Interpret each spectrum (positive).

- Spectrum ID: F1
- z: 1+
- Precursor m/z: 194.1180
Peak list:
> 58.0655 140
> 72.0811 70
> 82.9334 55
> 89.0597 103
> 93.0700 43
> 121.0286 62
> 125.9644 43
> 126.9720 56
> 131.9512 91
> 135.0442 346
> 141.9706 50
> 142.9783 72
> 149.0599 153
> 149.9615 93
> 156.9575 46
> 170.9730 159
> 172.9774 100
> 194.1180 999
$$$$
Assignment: Ion formula probably C11H16NO2+. Elutes at 1.7 min.

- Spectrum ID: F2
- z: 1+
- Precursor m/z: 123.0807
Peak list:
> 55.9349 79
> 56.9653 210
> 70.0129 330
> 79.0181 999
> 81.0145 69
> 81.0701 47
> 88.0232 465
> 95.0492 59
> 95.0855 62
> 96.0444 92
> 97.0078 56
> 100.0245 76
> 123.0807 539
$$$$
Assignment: Ion C8H11O+, likely [M+H]+ of C8H10O; structure open. Elutes at 1.6 min.

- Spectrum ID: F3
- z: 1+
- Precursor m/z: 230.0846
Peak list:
> 63.0497 61
> 84.9597 107
> 109.8587 52
> 111.0806 54 C7H11O+ (C3H5NO2S lost)
> 128.9515 62
> 134.0603 154 C8H8NO+ (C2H8O2S lost)
> 136.0760 261 C8H10NO+ (C2H6O2S lost)
> 140.1329 56
> 142.9791 64 C5H3O3S+ (C5H13N lost)
> 151.0993 999 C9H13NO+•
> 151.8855 69
> 152.1028 115
> 155.0701 81 C8H11O3+ (C2H5NS lost)
> 163.8383 58
> 166.0868 85 C9H12NO2+ (CH4OS lost)
> 192.9109 132
> 208.9553 121
> 230.0845 559 C10H16NO3S+ precursor
$$$$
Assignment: Tentatively 4-methoxy-3,5-dimethyl-2-(methylsulfonylmethyl)pyridine, COc1c(C)cnc(CS(C)(=O)=O)c1C (C10H15NO3S, [M+H]+). A better scan would help confirm this. Elutes at 1.6 min.
Ranked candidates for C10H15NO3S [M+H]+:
  4-methoxy-3,5-dimethyl-2-(methylsulfonylmethyl)pyridine, COc1c(C)cnc(CS(C)(=O)=O)c1C 0.62
  other 0.38

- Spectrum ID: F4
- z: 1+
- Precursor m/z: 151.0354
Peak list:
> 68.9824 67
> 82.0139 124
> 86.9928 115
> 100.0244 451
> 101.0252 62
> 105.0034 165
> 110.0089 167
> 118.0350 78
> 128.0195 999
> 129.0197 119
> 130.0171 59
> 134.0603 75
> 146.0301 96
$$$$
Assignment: Reads as magnesium adduct ion (MgC5H7N2O2+). Elutes at 1.7 min.

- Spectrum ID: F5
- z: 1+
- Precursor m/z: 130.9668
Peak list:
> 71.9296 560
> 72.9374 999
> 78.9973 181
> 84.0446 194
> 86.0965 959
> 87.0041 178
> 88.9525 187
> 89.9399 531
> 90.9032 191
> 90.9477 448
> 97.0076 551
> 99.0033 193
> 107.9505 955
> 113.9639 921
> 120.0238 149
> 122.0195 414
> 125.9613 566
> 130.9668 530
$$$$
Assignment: Reads as iron adduct ion (FeC2H5NO2+). Elutes at 1.7 min.

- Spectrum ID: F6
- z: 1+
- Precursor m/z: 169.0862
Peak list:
> 81.0701 321 C6H9+ (C3H4O3 lost)
> 84.9599 71
> 88.9527 82
> 95.0856 57 C7H11+ (C2H2O3 lost)
> 109.0650 999 C7H9O+ (C2H4O2 lost)
> 110.0684 90
> 111.0442 229 C6H7O2+ (C3H6O lost)
> 111.0807 58 C7H11O+ (C2H2O2 lost)
> 113.0599 53 C6H9O2+ (C3H4O lost)
> 118.0353 68
> 123.0807 314 C8H11O+ (CH2O2 lost)
> 125.0964 67 C8H13O+ (CO2 lost)
> 127.0755 53 C7H11O2+ (C2H2O lost)
> 128.0195 223
> 128.9713 100
> 146.0303 187
> 146.9820 107
> 169.0863 124 C9H13O3+ precursor
$$$$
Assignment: Ion C9H13O3+, likely [M+H]+ of C9H12O3; structure open. Elutes at 1.9 min.
Ranked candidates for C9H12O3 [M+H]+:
  3,5-dimethyl-5-(2-oxopropyl)furan-2-one, CC(=O)CC1(C)C=C(C)C(=O)O1 0.18
  3-methyl-2-(3-oxobutyl)-2H-furan-5-one, CC(=O)CCC1OC(=O)C=C1C 0.08
  CC(=O)CCC1=C(C)COC1=O (in silico) 0.07
  CC(=O)CC1OC(=O)C(C)=C1C (in silico) 0.03
  other 0.64

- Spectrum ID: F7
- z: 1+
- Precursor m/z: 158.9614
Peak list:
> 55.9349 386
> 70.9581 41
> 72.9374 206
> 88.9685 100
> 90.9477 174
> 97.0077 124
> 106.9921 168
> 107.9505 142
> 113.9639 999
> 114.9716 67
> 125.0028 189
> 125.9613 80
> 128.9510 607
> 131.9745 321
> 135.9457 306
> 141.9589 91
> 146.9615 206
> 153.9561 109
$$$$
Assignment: Reads as inorganic or metal-containing ion. Elutes at 1.7 min.

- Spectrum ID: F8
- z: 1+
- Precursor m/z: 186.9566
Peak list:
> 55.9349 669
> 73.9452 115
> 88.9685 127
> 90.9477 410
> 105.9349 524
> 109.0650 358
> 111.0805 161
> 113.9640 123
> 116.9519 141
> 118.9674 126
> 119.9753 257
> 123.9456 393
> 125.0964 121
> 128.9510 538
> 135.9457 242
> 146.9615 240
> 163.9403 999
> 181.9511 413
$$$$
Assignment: Reads as inorganic or metal-containing ion. Elutes at 1.9 min.

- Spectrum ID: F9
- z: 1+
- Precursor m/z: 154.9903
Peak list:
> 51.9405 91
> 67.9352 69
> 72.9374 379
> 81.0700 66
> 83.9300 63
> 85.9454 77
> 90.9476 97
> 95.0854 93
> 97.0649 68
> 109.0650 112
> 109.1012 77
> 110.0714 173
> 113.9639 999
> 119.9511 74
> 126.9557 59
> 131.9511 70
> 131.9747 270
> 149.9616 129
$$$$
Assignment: Reads as inorganic or metal-containing ion. Elutes at 1.8 min.

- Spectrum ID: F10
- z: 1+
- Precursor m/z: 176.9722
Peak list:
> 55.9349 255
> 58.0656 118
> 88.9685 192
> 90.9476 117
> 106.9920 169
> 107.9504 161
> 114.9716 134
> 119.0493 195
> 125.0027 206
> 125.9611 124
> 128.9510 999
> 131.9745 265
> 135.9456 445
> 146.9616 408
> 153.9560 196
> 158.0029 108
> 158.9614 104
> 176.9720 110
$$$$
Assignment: Reads as inorganic or metal-containing ion. Elutes at 1.6 min.

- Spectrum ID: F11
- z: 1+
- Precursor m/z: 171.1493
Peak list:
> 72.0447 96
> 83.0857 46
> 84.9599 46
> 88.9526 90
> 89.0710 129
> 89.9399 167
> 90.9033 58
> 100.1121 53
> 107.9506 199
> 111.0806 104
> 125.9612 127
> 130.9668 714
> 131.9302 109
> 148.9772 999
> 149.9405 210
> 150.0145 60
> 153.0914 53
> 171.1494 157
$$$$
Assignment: Ion formula probably C9H19N2O+. Much of the strong signal is not assigned to this ion. Elutes at 1.6 min.

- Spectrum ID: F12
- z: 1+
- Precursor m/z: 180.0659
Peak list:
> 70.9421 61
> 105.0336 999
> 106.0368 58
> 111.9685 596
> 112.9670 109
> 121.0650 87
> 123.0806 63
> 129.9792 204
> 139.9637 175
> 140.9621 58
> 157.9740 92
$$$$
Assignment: Ion formula C9H10NO3+; adduct and structure open. Much of the strong signal is not assigned to this ion. Elutes at 1.8 min.

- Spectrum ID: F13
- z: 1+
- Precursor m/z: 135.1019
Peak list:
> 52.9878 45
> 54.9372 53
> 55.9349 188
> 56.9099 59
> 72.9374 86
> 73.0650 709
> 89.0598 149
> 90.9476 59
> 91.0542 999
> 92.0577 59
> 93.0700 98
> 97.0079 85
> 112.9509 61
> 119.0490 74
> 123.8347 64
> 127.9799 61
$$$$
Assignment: Ion formula C6H15O3+; adduct and structure open. Elutes at 1.9 min.

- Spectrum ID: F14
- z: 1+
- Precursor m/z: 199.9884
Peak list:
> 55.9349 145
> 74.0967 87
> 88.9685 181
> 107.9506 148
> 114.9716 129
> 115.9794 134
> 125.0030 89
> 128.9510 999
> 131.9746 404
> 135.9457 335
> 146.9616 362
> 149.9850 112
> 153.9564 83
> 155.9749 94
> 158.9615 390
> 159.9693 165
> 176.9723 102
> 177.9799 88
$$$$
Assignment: Reads as inorganic or metal-containing ion. Elutes at 1.9 min.

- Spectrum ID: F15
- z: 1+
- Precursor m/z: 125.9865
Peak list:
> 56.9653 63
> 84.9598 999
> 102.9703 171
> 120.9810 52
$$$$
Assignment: Reads as calcium adduct ion (CaC3H4NO2+). Elutes at 1.7 min.
